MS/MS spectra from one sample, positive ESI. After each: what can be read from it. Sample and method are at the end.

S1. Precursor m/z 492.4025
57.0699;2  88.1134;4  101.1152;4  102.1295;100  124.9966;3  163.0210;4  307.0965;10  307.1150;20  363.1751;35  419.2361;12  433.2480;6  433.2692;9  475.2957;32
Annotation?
Tentative composition C30H54NO4+. The call may need more than this one scan. Elutes at 198 s.

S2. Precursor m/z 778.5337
86.0963;1  146.9839;2(C4H4O4P+)  573.4888;5(C37H65O4+)  595.4731;15(C39H63O4+)  719.4577;15  776.0887;1  778.5352;100(precursor)
Annotation?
Tentative composition C42H78NNaO8P+. (p = 0.51). Elutes at 350 s.

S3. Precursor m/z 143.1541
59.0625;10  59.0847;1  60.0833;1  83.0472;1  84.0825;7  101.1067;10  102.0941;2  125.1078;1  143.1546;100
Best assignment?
Tentative composition C8H19N2+. A better scan would help confirm this. Elutes at 141 s.

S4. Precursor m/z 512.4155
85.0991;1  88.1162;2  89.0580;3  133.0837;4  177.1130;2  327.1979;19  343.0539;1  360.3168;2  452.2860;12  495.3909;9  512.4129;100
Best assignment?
Tentative composition C26H58NO8+. A better scan would help confirm this. Elutes at 271 s.

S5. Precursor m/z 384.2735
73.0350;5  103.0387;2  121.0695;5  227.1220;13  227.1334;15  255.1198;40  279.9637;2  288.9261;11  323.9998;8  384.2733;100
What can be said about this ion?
Composition C21H38NO5+; not identified further. A better scan would help confirm this. Elutes at 157 s.

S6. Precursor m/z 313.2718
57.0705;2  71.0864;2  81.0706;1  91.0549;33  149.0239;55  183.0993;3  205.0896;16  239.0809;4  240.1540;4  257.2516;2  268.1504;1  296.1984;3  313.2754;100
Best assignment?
Composition C19H37O3+; not identified further. Elutes at 456 s.

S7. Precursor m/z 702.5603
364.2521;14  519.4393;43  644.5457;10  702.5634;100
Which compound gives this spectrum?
Tentative composition C41H77NNaO6+. This ion alone may not settle the call. (p = 0.66). Elutes at 494 s.

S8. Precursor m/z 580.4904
149.0990;6  175.1120;4  191.1118;4  201.1631;7(C15H21+)  203.1803;5(C15H23+)  213.1694;4  229.1585;12(C16H21O+)  247.1669;9  247.1748;3  257.1542;11(C17H21O2+)  275.1642;27(C17H23O3+)  293.1707;23  293.1853;3  461.3991;6(C30H53O3+)  517.4557;63  545.4439;4  563.4647;96(C35H63O5+)  580.4929;100(precursor)
Best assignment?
Likely formula C35H62O5 ([M+NH4]+, ion C35H66NO5+). (p = 0.88). Elutes at 408 s.

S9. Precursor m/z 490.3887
55.0611;1  83.0871;5  100.1128;39(C6H14N+)  100.1335;2  317.1072;4  391.2823;4  490.3878;100(precursor)
Annotation?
Likely formula C30H51NO4 ([M+H]+, ion C30H52NO4+). A better scan would help confirm this. (p = 0.73). Elutes at 262 s.

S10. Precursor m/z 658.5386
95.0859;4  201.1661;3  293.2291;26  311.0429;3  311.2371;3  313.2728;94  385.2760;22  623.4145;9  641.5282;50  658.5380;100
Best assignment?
Likely formula C41H68O5 ([M+NH4]+, ion C41H72NO5+). Elutes at 448 s.

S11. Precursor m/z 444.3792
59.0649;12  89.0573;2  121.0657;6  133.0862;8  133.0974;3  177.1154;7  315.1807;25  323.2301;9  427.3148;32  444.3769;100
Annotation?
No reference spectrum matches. No formula scored well. By mass alone: 133.0974 C5H13N2O2+, 133.0862 C6H13O3+. Often a marker: 133.0862 (polyethylene glycol unit); isomers are possible. Elutes at 198 s.

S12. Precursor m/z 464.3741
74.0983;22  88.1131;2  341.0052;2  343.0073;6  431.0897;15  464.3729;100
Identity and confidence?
Tentative composition C28H50NO4+. A better scan would help confirm this. Elutes at 255 s.

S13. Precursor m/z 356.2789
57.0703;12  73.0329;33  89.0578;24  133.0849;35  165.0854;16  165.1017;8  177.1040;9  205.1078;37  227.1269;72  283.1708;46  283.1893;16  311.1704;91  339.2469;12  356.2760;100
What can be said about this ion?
Tentative composition C20H38NO4+. Elutes at 157 s.

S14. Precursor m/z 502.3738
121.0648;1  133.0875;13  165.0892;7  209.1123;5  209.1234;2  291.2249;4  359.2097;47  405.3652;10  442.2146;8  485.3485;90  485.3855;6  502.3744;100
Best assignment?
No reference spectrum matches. No formula scored well. Precursor loses NH3 to 485.3485. Elutes at 93 s.

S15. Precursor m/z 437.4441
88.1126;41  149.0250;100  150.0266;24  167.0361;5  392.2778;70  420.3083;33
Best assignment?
Tentative composition C28H57N2O+. A better scan would help confirm this. Elutes at 283 s.

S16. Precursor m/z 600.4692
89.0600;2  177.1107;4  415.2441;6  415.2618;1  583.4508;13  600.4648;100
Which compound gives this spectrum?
Tentative composition C30H66NO10+. A better scan would help confirm this. Elutes at 89 s.

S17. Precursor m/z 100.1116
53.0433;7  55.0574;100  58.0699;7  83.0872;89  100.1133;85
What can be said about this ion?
Composition C6H14N+; not identified further. A better scan would help confirm this. Elutes at 136 s.

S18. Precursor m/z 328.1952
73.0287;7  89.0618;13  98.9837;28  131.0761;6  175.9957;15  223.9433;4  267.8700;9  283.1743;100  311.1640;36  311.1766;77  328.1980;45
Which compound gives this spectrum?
Tentative composition C13H30NO8+. The call may need more than this one scan. Elutes at 157 s.

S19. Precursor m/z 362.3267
57.0714;6  71.0871;4  81.0705;3  85.1049;4  95.0857;3  97.0997;2  109.1025;5  123.1157;2  235.2513;1  241.9832;1  251.1554;2  253.2551;27  271.2607;4  279.1385;2  283.2646;31(C18H35O2+)  327.2890;100(C20H39O3+)  345.2995;97(C20H41O4+)  362.3285;28(precursor)
Best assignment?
Likely the lipid MG 17:0 (C20H40O4, [M+NH4]+). (p = 0.82). Elutes at 182 s.

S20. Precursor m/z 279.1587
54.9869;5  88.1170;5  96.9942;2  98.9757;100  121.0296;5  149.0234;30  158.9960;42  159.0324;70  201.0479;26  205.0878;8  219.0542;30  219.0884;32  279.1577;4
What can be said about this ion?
Reads as calcium adduct ion (CaC10H27N2O4+). (p = 0.73). Elutes at 219 s.

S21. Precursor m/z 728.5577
263.2354;1  294.3154;2(C20H40N+)  307.2993;2  337.2747;48(C21H37O3+)  339.2897;4(C21H39O3+)  390.2763;2(C20H41NO4P+)  392.2932;25  448.3199;1  460.2832;3(C23H43NO6P+)  466.3293;1  569.5345;1  587.5392;16(C39H71O3+)  710.5510;2  728.5588;100(precursor)
What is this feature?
Tentatively the lipid PE O-36:3 (C41H78NO7P, [M+H]+). (p = 0.52). Elutes at 442 s.

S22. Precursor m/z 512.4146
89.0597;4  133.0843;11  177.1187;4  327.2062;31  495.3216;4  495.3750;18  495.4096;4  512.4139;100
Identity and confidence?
Tentative composition C26H58NO8+. A better scan would help confirm this. Elutes at 296 s.

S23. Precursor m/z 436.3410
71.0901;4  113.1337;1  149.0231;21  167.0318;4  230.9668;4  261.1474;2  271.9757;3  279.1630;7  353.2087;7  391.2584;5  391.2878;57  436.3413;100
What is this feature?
Tentative composition C26H46NO4+. The call may need more than this one scan. Elutes at 212 s.

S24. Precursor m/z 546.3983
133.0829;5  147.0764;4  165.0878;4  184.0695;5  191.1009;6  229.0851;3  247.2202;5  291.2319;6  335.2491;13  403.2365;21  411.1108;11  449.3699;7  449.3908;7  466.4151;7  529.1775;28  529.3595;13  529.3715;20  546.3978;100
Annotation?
Composition C29H56NO8+; not identified further. A better scan would help confirm this. Elutes at 91 s.

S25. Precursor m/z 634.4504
88.1139;3  89.0616;2  133.0856;2(C6H13O3+)  177.1112;1(C8H17O4+)  221.1362;1  247.2048;3(C17H27O+)  273.2140;1  291.2331;6(C19H31O2+)  335.2759;1  403.2238;1  491.2823;2  554.4702;1  572.1774;1  573.4036;1  574.2599;1  617.1819;4  617.4264;20(C33H61O10+)  634.4539;100(precursor)
Annotation?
Tentatively Nonoxynol-9, CCCCCCCCCc1ccc(OCCOCCOCCOCCOCCOCCOCCOCCOCCO)cc1 (C33H60O10, [M+NH4]+). A better scan would help confirm this. (p = 0.54). Elutes at 86 s.
Structure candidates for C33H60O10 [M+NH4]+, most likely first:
Nonoxynol-9, CCCCCCCCCc1ccc(OCCOCCOCCOCCOCCOCCOCCOCCOCCO)cc1 (0.54)
none of these (0.46)

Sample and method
Organism: Homo sapiens
Treatment: one hour after acute exercise
Method: QTOF positive mode
Material: subcutaneous adipose tissue
Study: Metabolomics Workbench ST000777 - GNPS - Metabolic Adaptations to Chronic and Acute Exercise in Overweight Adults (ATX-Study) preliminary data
Keywords: Metabolomics Workbench, ST000777, MS analysis
